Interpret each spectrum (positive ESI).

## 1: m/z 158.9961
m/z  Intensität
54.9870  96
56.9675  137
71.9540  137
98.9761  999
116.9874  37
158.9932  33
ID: Reads as inorganic or metal-containing ion. Estimated probability 0.80. Observed at 6 s.

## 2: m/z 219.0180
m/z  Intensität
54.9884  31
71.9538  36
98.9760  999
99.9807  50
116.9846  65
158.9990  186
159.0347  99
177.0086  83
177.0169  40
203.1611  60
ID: Reads as metal adduct ion. Estimated probability 0.66. Observed at 8 s.

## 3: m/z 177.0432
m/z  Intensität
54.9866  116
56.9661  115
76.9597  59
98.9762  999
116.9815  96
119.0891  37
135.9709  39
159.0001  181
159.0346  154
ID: Reads as metal adduct ion. Estimated probability 0.84. Observed at 11 s.

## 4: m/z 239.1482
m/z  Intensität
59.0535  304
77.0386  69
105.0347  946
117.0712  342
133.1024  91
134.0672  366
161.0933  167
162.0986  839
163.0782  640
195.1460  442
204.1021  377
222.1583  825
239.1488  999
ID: Ion formula probably C10H23O6+. The call may need more than this one scan. Observed at 26 s.

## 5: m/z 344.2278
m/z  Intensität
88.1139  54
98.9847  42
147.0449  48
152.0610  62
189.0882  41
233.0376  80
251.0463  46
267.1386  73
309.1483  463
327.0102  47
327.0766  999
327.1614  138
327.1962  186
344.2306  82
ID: Ion formula C14H34NO8+; adduct and structure open. Some main peaks are unassigned, so the spectrum may be mixed. Observed at 26 s.

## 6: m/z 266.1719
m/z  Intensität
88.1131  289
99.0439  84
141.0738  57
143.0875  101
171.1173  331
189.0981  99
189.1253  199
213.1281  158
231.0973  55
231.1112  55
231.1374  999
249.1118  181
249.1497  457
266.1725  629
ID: Ion C13H25NNaO3+, likely [M+Na]+ of C13H25NO3; structure open. Another ion of the same compound would help confirm this. Estimated probability 0.81. Observed at 30 s.
Peaks:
  88.1131 C5H14N+
  99.0439 C5H7O2+
  171.1173 C13H15+
  189.1253 C11H18NaO+
  266.1725 C13H25NNaO3+ (precursor)

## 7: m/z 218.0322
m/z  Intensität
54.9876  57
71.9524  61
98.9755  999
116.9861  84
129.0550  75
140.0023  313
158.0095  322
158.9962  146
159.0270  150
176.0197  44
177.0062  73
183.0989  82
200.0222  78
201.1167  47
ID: Probably not a sample metabolite as such: calcium adduct ion, CaC6H12NO5+. Estimated probability 0.62. Observed at 53 s.

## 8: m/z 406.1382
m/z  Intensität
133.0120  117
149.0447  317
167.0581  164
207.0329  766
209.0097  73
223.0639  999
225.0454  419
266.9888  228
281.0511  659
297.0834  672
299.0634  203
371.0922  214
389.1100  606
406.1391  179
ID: No confident formula. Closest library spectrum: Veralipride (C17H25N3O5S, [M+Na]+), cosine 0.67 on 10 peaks; too weak to name it. Observed at 89 s.

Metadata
Source: Homo sapiens
Material: lipid standards
Run type: standard
Title: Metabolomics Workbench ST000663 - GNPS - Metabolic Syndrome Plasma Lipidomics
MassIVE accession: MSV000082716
